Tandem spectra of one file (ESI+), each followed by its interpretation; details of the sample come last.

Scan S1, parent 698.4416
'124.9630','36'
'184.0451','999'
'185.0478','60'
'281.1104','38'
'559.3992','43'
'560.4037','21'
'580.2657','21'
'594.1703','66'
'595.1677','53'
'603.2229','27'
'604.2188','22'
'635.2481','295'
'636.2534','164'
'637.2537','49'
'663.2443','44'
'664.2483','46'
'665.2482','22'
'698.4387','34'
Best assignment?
Formula candidates: C37H65NO9P+ 0.11. Retention 213 s.

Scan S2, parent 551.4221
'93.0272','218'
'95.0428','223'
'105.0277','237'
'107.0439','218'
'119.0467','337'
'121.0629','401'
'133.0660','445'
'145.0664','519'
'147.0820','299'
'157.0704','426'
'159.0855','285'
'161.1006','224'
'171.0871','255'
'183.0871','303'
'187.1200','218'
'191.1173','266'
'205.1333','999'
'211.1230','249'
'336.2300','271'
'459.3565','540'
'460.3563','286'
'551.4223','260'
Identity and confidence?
By mass alone: 171.0871 C6H11N4O2+. Retention 418 s.

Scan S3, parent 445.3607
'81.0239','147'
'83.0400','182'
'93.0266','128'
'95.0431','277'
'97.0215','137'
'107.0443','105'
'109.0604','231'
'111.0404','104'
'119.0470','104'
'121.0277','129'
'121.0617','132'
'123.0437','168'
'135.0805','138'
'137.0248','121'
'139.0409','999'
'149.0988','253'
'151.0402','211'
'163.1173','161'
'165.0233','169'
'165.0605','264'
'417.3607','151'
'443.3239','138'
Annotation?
By mass alone: 135.0805 C9H11O+, 123.0437 C7H7O2+. Retention 351 s.

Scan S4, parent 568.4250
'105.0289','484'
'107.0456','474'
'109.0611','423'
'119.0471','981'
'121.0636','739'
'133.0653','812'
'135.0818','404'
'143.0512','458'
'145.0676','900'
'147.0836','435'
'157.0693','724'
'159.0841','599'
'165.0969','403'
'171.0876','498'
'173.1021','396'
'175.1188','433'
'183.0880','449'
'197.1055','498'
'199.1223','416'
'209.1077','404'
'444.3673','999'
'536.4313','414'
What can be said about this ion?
By mass alone: 171.0876 C6H11N4O2+. Retention 386 s.

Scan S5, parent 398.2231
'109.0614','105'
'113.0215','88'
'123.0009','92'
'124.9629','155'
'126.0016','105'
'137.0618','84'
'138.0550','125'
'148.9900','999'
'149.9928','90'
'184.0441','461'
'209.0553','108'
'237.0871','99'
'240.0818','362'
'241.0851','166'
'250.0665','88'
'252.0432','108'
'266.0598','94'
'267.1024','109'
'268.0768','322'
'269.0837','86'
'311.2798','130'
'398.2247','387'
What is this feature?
By mass alone: 138.0550 C7H8NO2+. Retention 230 s.

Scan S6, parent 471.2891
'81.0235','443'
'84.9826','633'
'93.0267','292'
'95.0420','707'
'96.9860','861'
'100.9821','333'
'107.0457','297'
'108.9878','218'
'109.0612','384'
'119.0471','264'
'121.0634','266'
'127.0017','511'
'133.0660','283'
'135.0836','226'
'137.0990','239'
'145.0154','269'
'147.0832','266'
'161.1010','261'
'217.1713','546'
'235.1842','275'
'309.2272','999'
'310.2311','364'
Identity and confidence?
No confident match or formula. Retention 197 s.

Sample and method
Source: Pseudo-nitzschia multistriata
Instrument: impact HD
Material: cells (endometabolome)
Data set: Pseudo-nitzschia multistriata
